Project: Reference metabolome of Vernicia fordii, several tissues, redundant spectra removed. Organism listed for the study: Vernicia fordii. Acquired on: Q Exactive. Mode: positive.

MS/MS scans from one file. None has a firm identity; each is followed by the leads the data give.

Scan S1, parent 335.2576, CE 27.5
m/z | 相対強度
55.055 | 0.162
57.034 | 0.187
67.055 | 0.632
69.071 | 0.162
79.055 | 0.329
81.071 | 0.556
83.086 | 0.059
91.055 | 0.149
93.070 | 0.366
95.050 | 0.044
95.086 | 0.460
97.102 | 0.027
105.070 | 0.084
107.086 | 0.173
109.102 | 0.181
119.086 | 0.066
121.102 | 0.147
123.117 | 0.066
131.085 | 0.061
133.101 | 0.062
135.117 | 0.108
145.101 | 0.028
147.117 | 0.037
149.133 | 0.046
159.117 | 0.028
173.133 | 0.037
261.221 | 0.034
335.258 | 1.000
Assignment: Tentatively the lipid MG 18:3 (C21H36O4, [M+H-H2O]+). (p = 0.60).
Peaks:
55.055 = C4H7+
57.034 = C3H5O+
67.055 = C5H7+
69.071 = C5H9+
79.055 = C6H7+
81.071 = C6H9+
83.086 = C6H11+
91.055 = C7H7+
93.070 = C7H9+
95.050 = C6H7O+
95.086 = C7H11+
97.102 = C7H13+
105.070 = C8H9+
107.086 = C8H11+
109.102 = C8H13+
119.086 = C9H11+
121.102 = C9H13+
123.117 = C9H15+
131.085 = C10H11+
133.101 = C10H13+
135.117 = C10H15+
145.101 = C11H13+
147.117 = C11H15+
149.133 = C11H17+
159.117 = C12H15+
173.133 = C13H17+
261.221 = C18H29O+
335.258 = C21H35O3+ precursor

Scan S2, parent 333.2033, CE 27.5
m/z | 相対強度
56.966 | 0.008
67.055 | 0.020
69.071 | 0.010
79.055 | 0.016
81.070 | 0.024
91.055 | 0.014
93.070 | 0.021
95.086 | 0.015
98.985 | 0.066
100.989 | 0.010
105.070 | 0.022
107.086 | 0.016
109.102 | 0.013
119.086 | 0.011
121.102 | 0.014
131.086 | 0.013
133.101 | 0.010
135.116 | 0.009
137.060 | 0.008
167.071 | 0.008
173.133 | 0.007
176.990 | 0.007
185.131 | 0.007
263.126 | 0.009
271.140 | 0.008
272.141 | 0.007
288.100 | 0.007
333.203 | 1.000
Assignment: C18H30NaO4+; most likely C18H30O4 as [M+Na]+. No structure assigned. (p = 0.88).
Peaks:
67.055 = C5H7+
69.071 = C5H9+
79.055 = C6H7+
81.070 = C6H9+
91.055 = C7H7+
93.070 = C7H9+
95.086 = C7H11+
105.070 = C8H9+
107.086 = C8H11+
109.102 = C8H13+
119.086 = C9H11+
121.102 = C9H13+
131.086 = C10H11+
133.101 = C10H13+
135.116 = C10H15+
137.060 = C8H9O2+
167.071 = C9H11O3+
173.133 = C13H17+
263.126 = C13H20NaO4+
333.203 = C18H30NaO4+ precursor

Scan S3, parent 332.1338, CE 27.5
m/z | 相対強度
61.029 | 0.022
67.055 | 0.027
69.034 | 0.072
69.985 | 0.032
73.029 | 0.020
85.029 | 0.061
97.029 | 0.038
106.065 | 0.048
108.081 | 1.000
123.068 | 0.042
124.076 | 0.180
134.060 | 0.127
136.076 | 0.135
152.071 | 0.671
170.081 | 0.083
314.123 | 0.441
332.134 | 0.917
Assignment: [M+H]+ of C14H21NO8; a weak lead is Pyridoxine + O-Hex, Cc1ncc(COC2OC(CO)C(O)C(O)C2O)c(CO)c1O or something close to it. Class: Pyridines and derivatives. (p = 0.68).
Peaks:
69.034 = C4H5O+
85.029 = C4H5O2+
106.065 = C7H8N+
108.081 = C7H10N+
124.076 = C7H10NO+
134.060 = C8H8NO+
136.076 = C8H10NO+
152.071 = C8H10NO2+
170.081 = C8H12NO3+
314.123 = C14H20NO7+
332.134 = C14H22NO8+ precursor
Structure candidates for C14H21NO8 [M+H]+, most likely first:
Pyridoxine + O-Hex, Cc1ncc(COC2OC(CO)C(O)C(O)C2O)c(CO)c1O (0.24)
Cc1ncc(COCC2OC(O)C(O)C(O)C2O)c(CO)c1O (0.06)
Cc1ncc(COC2(CO)OC(CO)C(O)C2O)c(CO)c1O (0.04)
other (0.66)

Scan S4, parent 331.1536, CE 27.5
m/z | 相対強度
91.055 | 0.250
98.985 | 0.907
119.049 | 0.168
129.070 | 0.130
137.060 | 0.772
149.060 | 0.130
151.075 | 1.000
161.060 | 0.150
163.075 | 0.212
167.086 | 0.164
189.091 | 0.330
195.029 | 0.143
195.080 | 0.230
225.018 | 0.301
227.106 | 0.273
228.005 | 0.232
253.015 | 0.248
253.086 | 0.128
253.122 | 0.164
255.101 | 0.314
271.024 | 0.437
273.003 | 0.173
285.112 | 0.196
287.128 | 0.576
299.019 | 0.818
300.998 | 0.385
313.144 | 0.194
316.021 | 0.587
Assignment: C19H23O5+; most likely C19H22O5 as [M+H]+. No structure assigned. (p = 0.82).
Peaks:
91.055 = C7H7+
119.049 = C8H7O+
129.070 = C10H9+
137.060 = C8H9O2+
149.060 = C9H9O2+
151.075 = C9H11O2+
161.060 = C10H9O2+
163.075 = C10H11O2+
167.086 = C13H11+
189.091 = C12H13O2+
195.029 = C9H7O5+
195.080 = C14H11O+
227.106 = C15H15O2+
253.086 = C16H13O3+
253.122 = C17H17O2+
255.101 = C16H15O3+
285.112 = C17H17O4+
287.128 = C17H19O4+
313.144 = C19H21O4+

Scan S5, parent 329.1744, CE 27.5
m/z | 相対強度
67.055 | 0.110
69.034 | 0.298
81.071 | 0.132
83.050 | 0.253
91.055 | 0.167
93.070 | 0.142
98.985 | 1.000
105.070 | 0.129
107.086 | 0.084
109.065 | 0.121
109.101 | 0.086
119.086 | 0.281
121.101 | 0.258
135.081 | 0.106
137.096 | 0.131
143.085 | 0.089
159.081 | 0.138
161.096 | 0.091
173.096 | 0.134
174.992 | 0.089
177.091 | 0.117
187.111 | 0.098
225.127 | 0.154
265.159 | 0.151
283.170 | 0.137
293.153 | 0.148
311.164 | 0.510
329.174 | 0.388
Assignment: Mass differences fit H2O to 311.164, 2 H2O to 293.153, CH2O2 to 283.170, CH2O2 + H2O to 265.159. Fragments with one fitting formula: 161.096 C11H13O+, 143.085 C11H11+, 137.096 C9H13O+, 135.081 C9H11O+, 121.101 C9H13+, 119.086 C9H11+, 109.101 C8H13+, 109.065 C7H9O+, 107.086 C8H11+, 105.070 C8H9+, 93.070 C7H9+, 91.055 C7H7+, 83.050 C5H7O+, 81.071 C6H9+. Often a marker: 91.055 (benzyl or tropylium); isomers are possible. No confident formula. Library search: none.

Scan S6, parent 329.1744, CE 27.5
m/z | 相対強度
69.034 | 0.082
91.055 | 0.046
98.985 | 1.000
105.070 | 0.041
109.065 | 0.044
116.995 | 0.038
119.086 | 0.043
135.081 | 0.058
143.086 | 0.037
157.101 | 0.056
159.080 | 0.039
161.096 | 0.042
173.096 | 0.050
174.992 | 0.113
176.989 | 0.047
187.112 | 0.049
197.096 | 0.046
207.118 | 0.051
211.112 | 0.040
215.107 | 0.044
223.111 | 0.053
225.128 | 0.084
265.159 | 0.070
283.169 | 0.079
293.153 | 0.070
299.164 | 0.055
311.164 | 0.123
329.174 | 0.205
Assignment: Mass differences fit H2O to 311.164. Fragments with one fitting formula: 157.101 C12H13+, 135.081 C9H11O+. No confident formula. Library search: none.

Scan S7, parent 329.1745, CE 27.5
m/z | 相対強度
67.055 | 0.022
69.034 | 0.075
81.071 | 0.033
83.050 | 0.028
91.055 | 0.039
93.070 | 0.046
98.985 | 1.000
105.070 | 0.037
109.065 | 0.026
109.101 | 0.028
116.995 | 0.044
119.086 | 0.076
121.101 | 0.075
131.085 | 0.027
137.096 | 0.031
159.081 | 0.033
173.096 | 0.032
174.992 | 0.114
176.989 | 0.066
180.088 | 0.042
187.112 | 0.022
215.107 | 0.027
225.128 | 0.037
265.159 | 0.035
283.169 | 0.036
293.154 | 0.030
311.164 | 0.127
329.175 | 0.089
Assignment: Mass differences fit H2O to 311.164. Fragments with one fitting formula: 121.101 C9H13+, 119.086 C9H11+. No confident formula. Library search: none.

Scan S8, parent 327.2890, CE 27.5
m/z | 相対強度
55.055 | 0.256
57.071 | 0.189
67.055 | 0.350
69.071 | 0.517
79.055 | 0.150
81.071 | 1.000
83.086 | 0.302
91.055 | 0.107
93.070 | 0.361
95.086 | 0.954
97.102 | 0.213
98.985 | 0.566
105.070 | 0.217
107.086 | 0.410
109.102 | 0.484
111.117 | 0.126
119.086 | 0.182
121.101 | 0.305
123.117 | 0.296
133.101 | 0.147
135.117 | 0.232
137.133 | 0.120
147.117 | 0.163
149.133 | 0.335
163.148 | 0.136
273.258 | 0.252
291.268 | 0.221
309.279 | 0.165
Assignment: C20H39O3+; most likely C20H38O3 as [M+H]+. No structure assigned. (p = 0.85).
Peaks:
55.055 = C4H7+
57.071 = C4H9+
67.055 = C5H7+
69.071 = C5H9+
79.055 = C6H7+
81.071 = C6H9+
83.086 = C6H11+
91.055 = C7H7+
93.070 = C7H9+
95.086 = C7H11+
97.102 = C7H13+
105.070 = C8H9+
107.086 = C8H11+
109.102 = C8H13+
111.117 = C8H15+
119.086 = C9H11+
121.101 = C9H13+
123.117 = C9H15+
133.101 = C10H13+
135.117 = C10H15+
137.133 = C10H17+
147.117 = C11H15+
149.133 = C11H17+
163.148 = C12H19+
273.258 = C20H33+
291.268 = C20H35O+
309.279 = C20H37O2+

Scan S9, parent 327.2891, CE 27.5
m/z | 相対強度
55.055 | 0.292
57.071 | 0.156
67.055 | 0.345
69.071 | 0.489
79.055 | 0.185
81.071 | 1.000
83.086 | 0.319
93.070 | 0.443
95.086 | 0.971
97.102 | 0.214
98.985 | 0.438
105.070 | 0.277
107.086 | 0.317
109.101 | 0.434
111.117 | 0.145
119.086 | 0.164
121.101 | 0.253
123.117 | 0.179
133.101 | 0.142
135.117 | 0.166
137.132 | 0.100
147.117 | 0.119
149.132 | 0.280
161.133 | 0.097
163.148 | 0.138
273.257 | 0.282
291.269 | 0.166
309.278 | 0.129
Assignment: C20H39O3+; most likely C20H38O3 as [M+H]+. No structure assigned. (p = 0.85).
Peaks:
55.055 = C4H7+
57.071 = C4H9+
67.055 = C5H7+
69.071 = C5H9+
79.055 = C6H7+
81.071 = C6H9+
83.086 = C6H11+
93.070 = C7H9+
95.086 = C7H11+
97.102 = C7H13+
105.070 = C8H9+
107.086 = C8H11+
109.101 = C8H13+
111.117 = C8H15+
119.086 = C9H11+
121.101 = C9H13+
123.117 = C9H15+
133.101 = C10H13+
135.117 = C10H15+
137.132 = C10H17+
147.117 = C11H15+
149.132 = C11H17+
161.133 = C12H17+
163.148 = C12H19+
273.257 = C20H33+
291.269 = C20H35O+

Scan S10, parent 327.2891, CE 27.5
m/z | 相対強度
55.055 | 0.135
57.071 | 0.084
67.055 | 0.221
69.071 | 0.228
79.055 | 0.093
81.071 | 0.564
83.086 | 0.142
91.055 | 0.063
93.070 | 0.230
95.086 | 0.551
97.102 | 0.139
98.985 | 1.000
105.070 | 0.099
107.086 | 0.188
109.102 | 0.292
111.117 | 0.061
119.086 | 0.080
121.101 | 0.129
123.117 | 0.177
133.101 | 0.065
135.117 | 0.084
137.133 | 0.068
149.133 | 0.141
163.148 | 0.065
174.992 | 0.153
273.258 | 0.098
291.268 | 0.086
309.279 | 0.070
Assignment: C20H39O3+; most likely C20H38O3 as [M+H]+. No structure assigned. (p = 0.88).
Peaks:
55.055 = C4H7+
57.071 = C4H9+
67.055 = C5H7+
69.071 = C5H9+
79.055 = C6H7+
81.071 = C6H9+
83.086 = C6H11+
91.055 = C7H7+
93.070 = C7H9+
95.086 = C7H11+
97.102 = C7H13+
105.070 = C8H9+
107.086 = C8H11+
109.102 = C8H13+
111.117 = C8H15+
119.086 = C9H11+
121.101 = C9H13+
123.117 = C9H15+
133.101 = C10H13+
135.117 = C10H15+
137.133 = C10H17+
149.133 = C11H17+
163.148 = C12H19+
273.258 = C20H33+
291.268 = C20H35O+
309.279 = C20H37O2+

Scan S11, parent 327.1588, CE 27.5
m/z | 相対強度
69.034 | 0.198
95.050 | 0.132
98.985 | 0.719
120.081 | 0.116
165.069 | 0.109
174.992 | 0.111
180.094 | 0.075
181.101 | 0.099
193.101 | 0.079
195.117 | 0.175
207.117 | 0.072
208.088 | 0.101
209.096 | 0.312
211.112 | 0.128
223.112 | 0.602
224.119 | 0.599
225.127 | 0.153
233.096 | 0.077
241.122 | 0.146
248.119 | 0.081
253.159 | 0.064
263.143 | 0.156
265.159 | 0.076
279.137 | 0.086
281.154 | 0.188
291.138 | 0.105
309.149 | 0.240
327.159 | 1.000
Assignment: Mass differences fit H2O to 309.149, CH2O2 to 281.154, CH2O2 + H2O to 263.143, C5H8O4 to 195.117. Fragments with one fitting formula: 120.081 C8H10N+, 95.050 C6H7O+. Often a marker: 120.081 (phenylalanine immonium); isomers are possible. No confident formula. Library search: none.

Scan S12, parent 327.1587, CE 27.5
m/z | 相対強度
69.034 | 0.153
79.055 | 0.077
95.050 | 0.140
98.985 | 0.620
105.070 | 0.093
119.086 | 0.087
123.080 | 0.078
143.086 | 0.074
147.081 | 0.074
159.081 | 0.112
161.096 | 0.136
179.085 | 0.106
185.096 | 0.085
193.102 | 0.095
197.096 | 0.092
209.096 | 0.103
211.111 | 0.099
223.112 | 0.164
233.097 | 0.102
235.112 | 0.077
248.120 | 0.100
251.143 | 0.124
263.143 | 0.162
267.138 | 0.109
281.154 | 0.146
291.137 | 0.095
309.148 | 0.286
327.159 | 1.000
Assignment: The ion is C20H23O4+. (p = 0.99).
Peaks:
69.034 = C4H5O+
79.055 = C6H7+
95.050 = C6H7O+
105.070 = C8H9+
119.086 = C9H11+
123.080 = C8H11O+
143.086 = C11H11+
147.081 = C10H11O+
159.081 = C11H11O+
161.096 = C11H13O+
179.085 = C14H11+
185.096 = C13H13O+
193.102 = C15H13+
197.096 = C14H13O+
209.096 = C15H13O+
211.111 = C15H15O+
223.112 = C16H15O+
233.097 = C17H13O+
235.112 = C17H15O+
248.120 = C18H16O+•
251.143 = C18H19O+
263.143 = C19H19O+
267.138 = C18H19O2+
281.154 = C19H21O2+
309.148 = C20H21O3+
327.159 = C20H23O4+ precursor

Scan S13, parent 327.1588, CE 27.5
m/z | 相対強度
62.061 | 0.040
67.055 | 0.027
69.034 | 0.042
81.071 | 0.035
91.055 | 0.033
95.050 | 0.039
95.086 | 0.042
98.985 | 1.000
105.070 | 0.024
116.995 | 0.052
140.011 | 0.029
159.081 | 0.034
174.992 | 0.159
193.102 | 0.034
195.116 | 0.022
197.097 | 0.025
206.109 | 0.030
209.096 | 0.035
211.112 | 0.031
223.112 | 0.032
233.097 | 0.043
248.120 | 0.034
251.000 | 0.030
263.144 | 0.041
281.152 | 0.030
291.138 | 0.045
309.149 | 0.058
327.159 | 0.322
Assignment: The ion is C20H23O4+. Some main peaks are unassigned, so the spectrum may be mixed.

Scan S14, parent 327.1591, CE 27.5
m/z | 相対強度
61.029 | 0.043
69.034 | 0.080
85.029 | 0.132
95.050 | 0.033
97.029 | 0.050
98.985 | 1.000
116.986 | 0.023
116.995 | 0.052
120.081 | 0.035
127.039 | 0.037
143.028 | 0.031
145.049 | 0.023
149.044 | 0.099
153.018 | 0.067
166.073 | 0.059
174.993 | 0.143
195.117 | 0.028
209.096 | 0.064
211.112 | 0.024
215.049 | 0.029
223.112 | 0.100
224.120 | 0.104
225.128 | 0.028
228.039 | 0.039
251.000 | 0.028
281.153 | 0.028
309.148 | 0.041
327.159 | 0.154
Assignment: Best ion formula, uncertain: C20H23O4+. Some main peaks are unassigned, so the spectrum may be mixed.

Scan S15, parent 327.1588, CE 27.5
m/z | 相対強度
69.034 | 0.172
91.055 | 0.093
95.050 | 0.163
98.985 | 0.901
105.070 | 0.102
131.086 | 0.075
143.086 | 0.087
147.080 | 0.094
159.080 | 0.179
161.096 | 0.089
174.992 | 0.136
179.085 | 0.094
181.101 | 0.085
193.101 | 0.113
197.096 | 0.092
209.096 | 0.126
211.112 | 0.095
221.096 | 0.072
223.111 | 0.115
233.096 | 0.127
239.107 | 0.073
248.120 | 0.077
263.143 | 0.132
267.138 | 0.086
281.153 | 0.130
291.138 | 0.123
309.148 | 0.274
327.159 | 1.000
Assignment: The ion is C20H23O4+. (p = 0.99).
Peaks:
69.034 = C4H5O+
91.055 = C7H7+
95.050 = C6H7O+
105.070 = C8H9+
131.086 = C10H11+
143.086 = C11H11+
147.080 = C10H11O+
159.080 = C11H11O+
161.096 = C11H13O+
179.085 = C14H11+
181.101 = C14H13+
193.101 = C15H13+
197.096 = C14H13O+
209.096 = C15H13O+
211.112 = C15H15O+
221.096 = C16H13O+
223.111 = C16H15O+
233.096 = C17H13O+
239.107 = C16H15O2+
263.143 = C19H19O+
267.138 = C18H19O2+
281.153 = C19H21O2+
291.138 = C20H19O2+
309.148 = C20H21O3+
327.159 = C20H23O4+ precursor

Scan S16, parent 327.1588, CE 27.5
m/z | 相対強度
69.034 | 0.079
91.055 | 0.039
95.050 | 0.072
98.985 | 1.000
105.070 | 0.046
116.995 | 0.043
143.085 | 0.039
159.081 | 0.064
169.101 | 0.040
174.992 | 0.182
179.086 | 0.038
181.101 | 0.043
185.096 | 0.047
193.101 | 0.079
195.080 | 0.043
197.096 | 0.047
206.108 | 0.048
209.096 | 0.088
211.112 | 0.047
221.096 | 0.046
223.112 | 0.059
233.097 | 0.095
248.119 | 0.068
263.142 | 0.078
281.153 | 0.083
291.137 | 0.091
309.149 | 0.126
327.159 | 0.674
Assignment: The ion is C20H23O4+. Some main peaks are unassigned, so the spectrum may be mixed.

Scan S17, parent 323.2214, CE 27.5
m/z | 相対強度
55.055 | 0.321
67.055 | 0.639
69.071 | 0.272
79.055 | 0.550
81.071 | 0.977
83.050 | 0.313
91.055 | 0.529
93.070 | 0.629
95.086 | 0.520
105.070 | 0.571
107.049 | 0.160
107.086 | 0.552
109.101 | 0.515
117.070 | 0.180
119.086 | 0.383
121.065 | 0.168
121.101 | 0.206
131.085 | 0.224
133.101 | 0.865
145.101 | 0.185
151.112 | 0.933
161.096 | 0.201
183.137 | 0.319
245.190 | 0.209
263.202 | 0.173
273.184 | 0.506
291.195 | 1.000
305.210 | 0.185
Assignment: Tentatively the lipid FA 18:4;O2 methyl ester (C19H30O4, [M+H]+). (p = 0.52).
Peaks:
55.055 = C4H7+
67.055 = C5H7+
69.071 = C5H9+
79.055 = C6H7+
81.071 = C6H9+
83.050 = C5H7O+
91.055 = C7H7+
93.070 = C7H9+
95.086 = C7H11+
105.070 = C8H9+
107.049 = C7H7O+
107.086 = C8H11+
109.101 = C8H13+
117.070 = C9H9+
119.086 = C9H11+
121.065 = C8H9O+
121.101 = C9H13+
131.085 = C10H11+
133.101 = C10H13+
145.101 = C11H13+
151.112 = C10H15O+
161.096 = C11H13O+
183.137 = C11H19O2+
245.190 = C17H25O+
263.202 = C17H27O2+
291.195 = C18H27O3+

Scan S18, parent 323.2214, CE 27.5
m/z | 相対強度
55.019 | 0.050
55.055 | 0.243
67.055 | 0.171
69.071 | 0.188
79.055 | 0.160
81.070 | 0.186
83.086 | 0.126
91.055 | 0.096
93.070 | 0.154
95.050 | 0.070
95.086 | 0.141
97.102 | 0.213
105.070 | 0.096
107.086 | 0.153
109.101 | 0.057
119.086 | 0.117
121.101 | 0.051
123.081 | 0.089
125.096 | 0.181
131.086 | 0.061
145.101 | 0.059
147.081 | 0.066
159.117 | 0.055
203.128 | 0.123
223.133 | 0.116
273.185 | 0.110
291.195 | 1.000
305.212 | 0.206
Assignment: Tentatively the lipid FA 18:4;O2 methyl ester (C19H30O4, [M+H]+). (p = 0.69).
Peaks:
55.019 = C3H3O+
55.055 = C4H7+
67.055 = C5H7+
69.071 = C5H9+
79.055 = C6H7+
81.070 = C6H9+
83.086 = C6H11+
91.055 = C7H7+
93.070 = C7H9+
95.050 = C6H7O+
95.086 = C7H11+
97.102 = C7H13+
105.070 = C8H9+
107.086 = C8H11+
109.101 = C8H13+
119.086 = C9H11+
121.101 = C9H13+
123.081 = C8H11O+
125.096 = C8H13O+
131.086 = C10H11+
145.101 = C11H13+
147.081 = C10H11O+
159.117 = C12H15+
203.128 = C10H19O4+
223.133 = C13H19O3+
273.185 = C18H25O2+
291.195 = C18H27O3+
305.212 = C19H29O3+

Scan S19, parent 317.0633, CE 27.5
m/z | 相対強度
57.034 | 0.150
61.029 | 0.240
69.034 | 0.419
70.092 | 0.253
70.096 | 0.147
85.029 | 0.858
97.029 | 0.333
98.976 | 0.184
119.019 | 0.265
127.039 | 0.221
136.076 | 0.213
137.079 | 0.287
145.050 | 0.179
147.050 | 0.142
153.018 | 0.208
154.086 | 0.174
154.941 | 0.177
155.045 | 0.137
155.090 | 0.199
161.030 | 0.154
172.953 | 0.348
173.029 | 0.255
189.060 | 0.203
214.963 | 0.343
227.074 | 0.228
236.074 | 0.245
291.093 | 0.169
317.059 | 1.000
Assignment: Fragments with one fitting formula: 155.045 C6H7N2O3+, 136.076 C8H10NO+, 127.039 C6H7O3+, 97.029 C5H5O2+, 85.029 C4H5O2+. Often a marker: 136.076 (tyrosine immonium); isomers are possible. No confident formula. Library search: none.
